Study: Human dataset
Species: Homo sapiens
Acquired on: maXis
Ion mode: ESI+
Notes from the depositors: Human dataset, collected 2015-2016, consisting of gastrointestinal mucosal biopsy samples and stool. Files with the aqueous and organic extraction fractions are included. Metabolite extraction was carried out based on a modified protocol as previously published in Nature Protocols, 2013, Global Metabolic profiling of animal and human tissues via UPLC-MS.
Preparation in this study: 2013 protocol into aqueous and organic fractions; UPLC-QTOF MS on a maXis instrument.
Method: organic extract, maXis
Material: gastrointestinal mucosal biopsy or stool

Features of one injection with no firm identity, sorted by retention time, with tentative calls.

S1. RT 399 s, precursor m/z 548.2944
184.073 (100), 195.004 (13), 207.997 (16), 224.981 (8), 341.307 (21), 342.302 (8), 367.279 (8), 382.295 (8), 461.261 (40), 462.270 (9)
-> Best ion formula, uncertain: C24H48NNaO9P+. Likely class: Glycerophospholipids. Estimated probability 0.57.

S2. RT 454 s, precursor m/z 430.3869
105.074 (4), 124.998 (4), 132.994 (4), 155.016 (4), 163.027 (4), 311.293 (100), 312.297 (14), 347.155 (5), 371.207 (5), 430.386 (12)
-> Best ion formula, uncertain: C25H52NO4+. Estimated probability 0.56.

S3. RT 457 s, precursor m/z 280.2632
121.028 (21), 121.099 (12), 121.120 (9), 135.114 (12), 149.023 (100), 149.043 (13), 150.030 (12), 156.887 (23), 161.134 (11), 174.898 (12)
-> Best ion formula, uncertain: C18H34NO+. Much of the strong signal is not assigned to this ion.

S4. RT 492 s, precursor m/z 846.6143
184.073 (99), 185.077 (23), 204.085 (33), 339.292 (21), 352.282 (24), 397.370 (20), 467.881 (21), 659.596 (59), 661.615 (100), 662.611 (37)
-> Likely formula C46H88NO10P ([M+H]+, ion C46H89NO10P+). Likely class: Glycerophospholipids. A better scan would help confirm this. Estimated probability 0.86.

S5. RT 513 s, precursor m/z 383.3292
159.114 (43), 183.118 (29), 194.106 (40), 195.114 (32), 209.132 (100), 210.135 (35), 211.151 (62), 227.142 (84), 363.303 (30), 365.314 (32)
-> Best ion formula, uncertain: C27H43O+. Much of the strong signal is not assigned to this ion.

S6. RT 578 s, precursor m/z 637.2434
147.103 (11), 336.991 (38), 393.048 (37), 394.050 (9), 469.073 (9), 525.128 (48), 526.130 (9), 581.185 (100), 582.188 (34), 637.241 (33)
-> Neutral losses: C4H8 to 581.185. Candidate ion formulas, none certain: C34H36F3N4O3S+ 0.11. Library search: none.

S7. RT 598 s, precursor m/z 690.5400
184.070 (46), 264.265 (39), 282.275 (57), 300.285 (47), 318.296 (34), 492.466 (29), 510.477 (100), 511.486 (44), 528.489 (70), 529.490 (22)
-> Neutral losses: C6H10O5 to 528.489, C6H12O6 to 510.477. No confident formula. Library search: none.

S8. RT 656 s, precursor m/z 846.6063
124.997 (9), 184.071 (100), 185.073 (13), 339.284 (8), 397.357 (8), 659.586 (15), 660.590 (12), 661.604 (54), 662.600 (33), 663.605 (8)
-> Best ion formula, uncertain: C49H85NO8P+. A better scan would help confirm this. Estimated probability 0.69.

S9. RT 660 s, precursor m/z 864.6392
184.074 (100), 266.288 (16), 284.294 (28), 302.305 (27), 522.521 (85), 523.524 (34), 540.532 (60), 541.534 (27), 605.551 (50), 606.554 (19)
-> Neutral losses: C12H20O10 to 540.532. No confident formula. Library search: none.

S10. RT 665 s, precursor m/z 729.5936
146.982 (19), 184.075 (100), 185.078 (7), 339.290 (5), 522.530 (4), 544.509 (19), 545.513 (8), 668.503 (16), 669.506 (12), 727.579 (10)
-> Tentatively the lipid SM 36:2;O2 (C41H81N2O6P, [M+H]+). Estimated probability 0.58.

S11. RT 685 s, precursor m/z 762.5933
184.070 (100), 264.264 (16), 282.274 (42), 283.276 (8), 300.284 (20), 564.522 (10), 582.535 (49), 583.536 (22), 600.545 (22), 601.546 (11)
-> Neutral losses: C6H10O5 to 600.545, C6H12O6 to 582.535. Best ion formula, uncertain: C42H83NO8P+. What was isolated is the M+2 isotope of that ion.

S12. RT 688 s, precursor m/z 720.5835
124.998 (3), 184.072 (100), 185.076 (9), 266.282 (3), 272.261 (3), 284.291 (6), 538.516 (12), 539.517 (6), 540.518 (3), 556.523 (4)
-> Likely the lipid PC O-32:0 (C40H82NO7P, [M+H]+). Estimated probability 0.88.

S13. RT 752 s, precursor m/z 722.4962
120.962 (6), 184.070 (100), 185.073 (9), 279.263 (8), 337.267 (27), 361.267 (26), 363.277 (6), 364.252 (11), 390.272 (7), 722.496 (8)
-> Best ion formula, uncertain: C37H73NO10P+.

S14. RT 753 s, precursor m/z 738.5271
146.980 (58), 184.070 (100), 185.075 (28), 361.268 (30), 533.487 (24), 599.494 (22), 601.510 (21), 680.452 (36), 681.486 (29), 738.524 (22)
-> No confident formula. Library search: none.

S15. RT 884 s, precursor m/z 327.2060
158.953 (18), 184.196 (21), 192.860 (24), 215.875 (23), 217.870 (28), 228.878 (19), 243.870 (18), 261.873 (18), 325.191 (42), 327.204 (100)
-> Best ion formula, uncertain: C20H27N2O2+. Much of the strong signal is not assigned to this ion.
